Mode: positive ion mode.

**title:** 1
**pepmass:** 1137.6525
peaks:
1) 1137.6526=100 = C57H89N10O14+ (precursor)
2) 268.1659=45 = C13H22N3O3+
3) 367.2353=41
4) 350.2082=29
5) 256.1656=15 = C12H22N3O3+
6) 654.3508=15
7) 672.3605=14
8) 634.3900=11
9) 1120.6265=10 = C57H86N9O14+ (loss of NH3)
10) 351.2067=9
11) 410.2419=9
12) 368.2404=9
13) 559.2816=8
14) 1024.5688=8
15) 615.3375=8
16) 228.1732=8 = C16H22N+
17) 269.1679=8
18) 286.1766=7
19) 673.3618=7
20) 523.3256=7
21) 882.4955=6
22) 1121.6305=6 = C57H87N9O14+•
Tentatively CCC(C)C1NC(=O)C(CCC(N)=O)N(C)C(=O)C(C(C)C)N(C)C(=O)CNC(=O)C2CCCN2C(=O)C(Cc2ccccc2)NC(=O)C(C(C)CC)OC(=O)C(CCC(=O)O)N(C)C(=O)C(C(C)C)NC(=O)C2CCCCN2C1=O or a related isomer (C57H88N10O14, [M+H]+). It comes off at 4.4 min.
Structure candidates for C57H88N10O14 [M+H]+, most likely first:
CCC(C)C1NC(=O)C(CCC(N)=O)N(C)C(=O)C(C(C)C)N(C)C(=O)CNC(=O)C2CCCN2C(=O)C(Cc2ccccc2)NC(=O)C(C(C)CC)OC(=O)C(CCC(=O)O)N(C)C(=O)C(C(C)C)NC(=O)C2CCCCN2C1=O 54%
other 46%

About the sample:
Organism or sample type: Pleiochaeta ghindensis
MS platform: impact HD
Study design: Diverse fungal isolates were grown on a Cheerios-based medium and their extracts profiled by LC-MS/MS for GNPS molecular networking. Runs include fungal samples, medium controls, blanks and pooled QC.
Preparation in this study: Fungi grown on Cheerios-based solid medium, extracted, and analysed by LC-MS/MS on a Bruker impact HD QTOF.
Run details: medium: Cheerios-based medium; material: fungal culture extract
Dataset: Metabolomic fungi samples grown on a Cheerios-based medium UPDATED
